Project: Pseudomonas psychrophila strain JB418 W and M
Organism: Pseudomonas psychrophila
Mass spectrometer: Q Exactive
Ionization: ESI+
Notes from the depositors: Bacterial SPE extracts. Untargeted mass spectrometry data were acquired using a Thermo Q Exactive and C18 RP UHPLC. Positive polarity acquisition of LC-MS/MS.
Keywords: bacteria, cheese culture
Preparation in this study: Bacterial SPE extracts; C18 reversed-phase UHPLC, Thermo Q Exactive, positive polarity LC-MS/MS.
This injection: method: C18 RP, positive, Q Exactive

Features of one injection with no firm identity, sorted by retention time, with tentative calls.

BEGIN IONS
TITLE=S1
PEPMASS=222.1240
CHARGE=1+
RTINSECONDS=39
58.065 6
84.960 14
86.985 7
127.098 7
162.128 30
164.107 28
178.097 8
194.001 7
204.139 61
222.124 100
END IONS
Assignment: Ion formula probably C11H16N3O2+. This scan alone may not settle the call.

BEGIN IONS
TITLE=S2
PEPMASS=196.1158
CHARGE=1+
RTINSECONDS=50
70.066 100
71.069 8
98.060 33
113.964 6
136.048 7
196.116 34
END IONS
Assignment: Tentatively O=C1C2CCCN2C(=O)C2CCCN12 or a related isomer (C10H14N2O2, [M+H]+). What was isolated is the M+1 isotope of that ion.

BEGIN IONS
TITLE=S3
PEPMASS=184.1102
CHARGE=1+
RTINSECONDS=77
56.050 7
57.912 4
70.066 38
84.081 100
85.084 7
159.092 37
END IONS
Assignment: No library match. No confident formula. Low-mass fragments fit 84.081 C5H10N+, 70.066 C4H8N+.

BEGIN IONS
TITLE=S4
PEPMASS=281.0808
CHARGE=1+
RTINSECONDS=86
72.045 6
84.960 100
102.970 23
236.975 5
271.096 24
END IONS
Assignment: Reads as calcium adduct ion (CaC11H17N2O4+).

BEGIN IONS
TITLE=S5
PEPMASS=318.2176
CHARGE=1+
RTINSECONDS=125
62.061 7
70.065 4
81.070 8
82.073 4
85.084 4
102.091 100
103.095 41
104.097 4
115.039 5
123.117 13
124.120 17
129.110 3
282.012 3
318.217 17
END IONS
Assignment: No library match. No confident formula. Low-mass fragments fit 123.117 C9H15+, 102.091 C5H12NO+, 81.070 C6H9+, 62.061 C2H8NO+.

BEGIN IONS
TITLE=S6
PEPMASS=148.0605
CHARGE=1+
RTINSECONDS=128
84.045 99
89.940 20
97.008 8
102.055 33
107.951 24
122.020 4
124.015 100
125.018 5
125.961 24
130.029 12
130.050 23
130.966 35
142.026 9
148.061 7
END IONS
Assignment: Composition C5H10NO4+; not identified further. Much of the strong signal is not assigned to this ion.

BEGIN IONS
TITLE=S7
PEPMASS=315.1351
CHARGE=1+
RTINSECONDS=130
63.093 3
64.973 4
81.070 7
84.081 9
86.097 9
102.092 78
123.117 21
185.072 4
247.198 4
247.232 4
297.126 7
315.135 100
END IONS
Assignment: Ion formula probably C17H19N2O4+. May be an in-source fragment.
Peaks:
  81.070: C6H9+
  84.081: C5H10N+
  86.097: C5H12N+
  102.092: C5H12NO+
  123.117: C9H15+
  185.072: C11H9N2O+
  315.135: C17H19N2O4+ (precursor)

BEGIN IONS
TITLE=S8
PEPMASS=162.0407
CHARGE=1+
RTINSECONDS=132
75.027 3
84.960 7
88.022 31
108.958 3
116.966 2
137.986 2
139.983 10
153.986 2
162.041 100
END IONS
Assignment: Composition C6H12NS2+; not identified further. This scan alone may not settle the call.
Peaks:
  75.027: C3H7S+ loss of C3H5NS
  88.022: C3H6NS+ loss of C3H6S
  162.041: C6H12NS2+ (precursor)

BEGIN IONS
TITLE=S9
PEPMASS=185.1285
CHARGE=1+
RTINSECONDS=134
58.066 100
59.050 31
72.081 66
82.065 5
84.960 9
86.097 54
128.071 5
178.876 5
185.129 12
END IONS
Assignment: Ion C9H17N2O2+, likely [M+H]+ of C9H16N2O2; structure open.
Candidates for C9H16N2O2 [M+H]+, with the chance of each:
  3,3-dimethyl-6-propan-2-ylpiperazine-2,5-dione, CC(C)C1NC(=O)C(C)(C)NC1=O: 0.17
  none of these: 0.83
Peaks:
  58.066: C3H8N+
  59.050: C3H7O+
  72.081: C4H10N+
  82.065: C5H8N+
  86.097: C5H12N+ loss of C4H5NO2
  128.071: C6H10NO2+ loss of C3H7N
  185.129: C9H17N2O2+ (precursor)

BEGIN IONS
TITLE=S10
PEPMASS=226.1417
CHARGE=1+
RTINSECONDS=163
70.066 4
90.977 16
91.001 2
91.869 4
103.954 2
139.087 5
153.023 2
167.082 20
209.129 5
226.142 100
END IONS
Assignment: Composition C10H21NNaO3+; not identified further. This ion alone may not settle the call.

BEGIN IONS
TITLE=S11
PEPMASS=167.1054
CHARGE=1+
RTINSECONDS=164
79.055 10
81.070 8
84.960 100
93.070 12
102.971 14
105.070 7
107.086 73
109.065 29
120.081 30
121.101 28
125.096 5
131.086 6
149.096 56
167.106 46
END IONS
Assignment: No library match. No confident formula. Low-mass fragments fit 149.096 C10H13O+, 125.096 C8H13O+, 121.101 C9H13+, 120.081 C8H10N+, 109.065 C7H9O+, 107.086 C8H11+, 105.070 C8H9+, 93.070 C7H9+, 81.070 C6H9+, 79.055 C6H7+.

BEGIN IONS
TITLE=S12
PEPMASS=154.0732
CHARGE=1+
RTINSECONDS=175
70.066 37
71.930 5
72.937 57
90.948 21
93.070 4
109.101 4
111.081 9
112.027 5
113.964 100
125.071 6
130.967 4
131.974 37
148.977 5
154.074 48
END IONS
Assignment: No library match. No confident formula. Low-mass fragments fit 125.071 C6H9N2O+.

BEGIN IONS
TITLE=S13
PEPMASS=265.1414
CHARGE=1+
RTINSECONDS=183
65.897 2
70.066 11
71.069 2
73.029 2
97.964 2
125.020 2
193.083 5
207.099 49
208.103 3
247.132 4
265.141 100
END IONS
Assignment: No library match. No confident formula. Low-mass fragments fit 70.066 C4H8N+.

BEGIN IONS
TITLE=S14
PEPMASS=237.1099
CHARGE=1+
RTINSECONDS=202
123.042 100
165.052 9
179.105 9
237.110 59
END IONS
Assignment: Ion C11H18NaO4+, likely [M+Na]+ of C11H18O4; structure open.
Peaks:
  123.042: C5H8NaO2+
  165.052: C7H10NaO3+ loss of C4H8O
  179.105: C9H16NaO2+ loss of C2H2O2
  237.110: C11H18NaO4+ (precursor)

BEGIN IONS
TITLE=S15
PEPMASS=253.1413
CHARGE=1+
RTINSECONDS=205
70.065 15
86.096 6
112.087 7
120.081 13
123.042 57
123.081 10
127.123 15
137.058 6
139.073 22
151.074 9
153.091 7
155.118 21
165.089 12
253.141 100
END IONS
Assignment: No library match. No confident formula. Low-mass fragments fit 127.123 C7H15N2+, 120.081 C8H10N+, 112.087 C5H10N3+, 86.096 C5H12N+, 70.065 C4H8N+.

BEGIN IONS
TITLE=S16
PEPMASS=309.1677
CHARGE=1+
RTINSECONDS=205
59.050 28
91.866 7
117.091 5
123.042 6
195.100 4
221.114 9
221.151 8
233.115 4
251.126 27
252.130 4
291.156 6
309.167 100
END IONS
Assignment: Ion formula probably C15H26NaO5+.
Peaks:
  59.050: C3H7O+
  117.091: C6H13O2+
  123.042: C5H8NaO2+
  195.100: C9H16NaO3+
  221.114: C11H18NaO3+ loss of C4H8O2
  221.151: C12H22NaO2+ loss of C3H4O3
  233.115: C12H18NaO3+ loss of C3H8O2
  251.126: C12H20NaO4+ loss of C3H6O
  291.156: C15H24NaO4+ loss of H2O
  309.167: C15H26NaO5+ (precursor)

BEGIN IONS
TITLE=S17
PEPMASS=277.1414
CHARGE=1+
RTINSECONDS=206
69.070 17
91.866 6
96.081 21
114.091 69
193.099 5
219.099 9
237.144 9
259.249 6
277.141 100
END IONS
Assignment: Ion formula probably C14H22NaO4+. This ion alone may not settle the call.

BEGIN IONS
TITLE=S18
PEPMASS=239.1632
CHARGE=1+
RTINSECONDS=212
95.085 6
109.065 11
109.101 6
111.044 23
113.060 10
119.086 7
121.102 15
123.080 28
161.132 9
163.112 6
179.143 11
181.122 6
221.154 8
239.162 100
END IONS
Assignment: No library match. No confident formula. Mass differences fit C2H4O2 to 179.143. Low-mass fragments fit 163.112 C11H15O+, 123.080 C8H11O+, 121.102 C9H13+, 119.086 C9H11+, 113.060 C6H9O2+, 111.044 C6H7O2+, 109.101 C8H13+, 109.065 C7H9O+, 95.085 C7H11+.

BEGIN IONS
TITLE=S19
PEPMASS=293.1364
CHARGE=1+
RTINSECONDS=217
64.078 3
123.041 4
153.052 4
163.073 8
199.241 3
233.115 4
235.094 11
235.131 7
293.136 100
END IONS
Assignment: Ion formula probably C14H22NaO5+.
Peaks:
  123.041: C5H8NaO2+
  153.052: C6H10NaO3+
  163.073: C8H12NaO2+
  233.115: C12H18NaO3+ loss of C2H4O2
  235.094: C11H16NaO4+ loss of C3H6O
  235.131: C12H20NaO3+ loss of C2H2O2
  293.136: C14H22NaO5+ (precursor)

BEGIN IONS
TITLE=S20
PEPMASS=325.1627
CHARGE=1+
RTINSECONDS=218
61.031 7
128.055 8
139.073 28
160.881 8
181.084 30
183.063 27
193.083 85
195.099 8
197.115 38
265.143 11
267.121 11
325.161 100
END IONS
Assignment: Ion formula probably C15H26NaO6+.
Peaks:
  139.073: C6H12NaO2+
  181.084: C8H14NaO3+
  183.063: C7H12NaO4+
  193.083: C9H14NaO3+
  195.099: C9H16NaO3+
  197.115: C9H18NaO3+
  265.143: C15H21O4+ loss of H5NaO2
  267.121: C12H20NaO5+ loss of C3H6O
  325.161: C15H26NaO6+ (precursor)

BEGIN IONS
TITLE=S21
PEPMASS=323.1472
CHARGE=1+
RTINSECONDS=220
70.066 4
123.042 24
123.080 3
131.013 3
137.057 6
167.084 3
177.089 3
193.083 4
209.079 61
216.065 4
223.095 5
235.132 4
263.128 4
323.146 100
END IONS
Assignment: Ion C15H24NaO6+, likely [M+Na]+ of C15H24O6; structure open.
Peaks:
  123.042: C5H8NaO2+
  123.080: C8H11O+
  137.057: C6H10NaO2+
  177.089: C9H14NaO2+
  193.083: C9H14NaO3+
  209.079: C9H14NaO4+
  223.095: C10H16NaO4+
  235.132: C14H19O3+ loss of CH5NaO3
  263.128: C15H19O4+ loss of H5NaO2
  323.146: C15H24NaO6+ (precursor)

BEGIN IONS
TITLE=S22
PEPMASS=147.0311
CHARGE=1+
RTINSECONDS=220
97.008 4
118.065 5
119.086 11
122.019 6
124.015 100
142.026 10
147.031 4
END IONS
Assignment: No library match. No confident formula.

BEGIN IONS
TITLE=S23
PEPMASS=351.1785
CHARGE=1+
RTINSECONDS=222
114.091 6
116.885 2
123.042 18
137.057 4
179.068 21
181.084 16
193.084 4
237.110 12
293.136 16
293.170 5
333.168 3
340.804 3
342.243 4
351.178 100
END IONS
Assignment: Ion formula probably C17H28NaO6+.
Candidates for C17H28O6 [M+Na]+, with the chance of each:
  CCCCCCCCCCC(C(=O)O)C1(C(=O)O)CCC(=O)O1: 0.13
  none of these: 0.87
Peaks:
  123.042: C5H8NaO2+
  137.057: C6H10NaO2+
  179.068: C8H12NaO3+
  181.084: C8H14NaO3+
  193.084: C9H14NaO3+
  237.110: C11H18NaO4+
  293.136: C14H22NaO5+ loss of C3H6O
  333.168: C17H26NaO5+ loss of H2O
  351.178: C17H28NaO6+ (precursor)

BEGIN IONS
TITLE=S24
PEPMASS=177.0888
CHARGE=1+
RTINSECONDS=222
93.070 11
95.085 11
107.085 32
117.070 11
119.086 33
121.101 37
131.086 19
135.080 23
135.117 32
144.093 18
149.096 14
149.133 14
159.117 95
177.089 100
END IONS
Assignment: Ion formula probably C9H14NaO2+. May be an in-source fragment.

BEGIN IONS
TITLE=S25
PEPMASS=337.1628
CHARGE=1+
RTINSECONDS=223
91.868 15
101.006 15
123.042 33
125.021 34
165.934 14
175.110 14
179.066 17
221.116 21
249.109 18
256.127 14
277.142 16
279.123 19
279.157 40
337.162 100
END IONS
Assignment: Ion formula probably C16H26NaO6+.
Peaks:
  123.042: C5H8NaO2+
  125.021: C4H6NaO3+
  175.110: C10H16NaO+
  249.109: C12H18NaO4+ loss of C4H8O2
  277.142: C14H22NaO4+ loss of C2H4O2
  279.157: C14H24NaO4+ loss of C2H2O2
  337.162: C16H26NaO6+ (precursor)

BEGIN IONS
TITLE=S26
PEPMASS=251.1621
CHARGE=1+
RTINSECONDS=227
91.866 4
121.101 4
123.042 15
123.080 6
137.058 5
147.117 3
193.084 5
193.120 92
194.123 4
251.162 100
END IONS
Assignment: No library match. Candidate ion formulas, none certain: C13H24NaO3+ (65% of fragment height).

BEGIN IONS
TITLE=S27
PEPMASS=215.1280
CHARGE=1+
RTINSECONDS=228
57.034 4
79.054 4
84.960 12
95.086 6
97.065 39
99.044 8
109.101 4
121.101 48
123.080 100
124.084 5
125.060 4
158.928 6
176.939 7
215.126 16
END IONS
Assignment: Ion C11H19O4+, likely [M+H]+ of C11H18O4; structure open.
Peaks:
  79.054: C6H7+
  95.086: C7H11+
  97.065: C6H9O+
  99.044: C5H7O2+
  121.101: C9H13+ loss of C2H6O4
  123.080: C8H11O+ loss of C3H8O3
  215.126: C11H19O4+ (precursor)

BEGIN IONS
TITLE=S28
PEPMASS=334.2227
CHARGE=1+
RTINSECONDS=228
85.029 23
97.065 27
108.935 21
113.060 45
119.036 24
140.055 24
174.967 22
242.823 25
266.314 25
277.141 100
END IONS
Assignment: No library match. No confident formula. Low-mass fragments fit 113.060 C6H9O2+, 97.065 C6H9O+, 85.029 C4H5O2+.

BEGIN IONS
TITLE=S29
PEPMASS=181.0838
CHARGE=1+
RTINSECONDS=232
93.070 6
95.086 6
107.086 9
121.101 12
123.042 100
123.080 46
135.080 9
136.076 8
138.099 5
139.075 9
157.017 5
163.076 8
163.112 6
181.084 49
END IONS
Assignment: Ion formula probably C8H14NaO3+. The call may need more than this one scan.
Peaks:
  93.070: C7H9+ loss of CH5NaO3
  95.086: C7H11+ loss of CH3NaO3
  107.086: C8H11+ loss of H3NaO3
  123.042: C5H8NaO2+ loss of C3H6O
  123.080: C8H11O+ loss of H3NaO2
  139.075: C8H11O2+ loss of H3NaO
  181.084: C8H14NaO3+ (precursor)
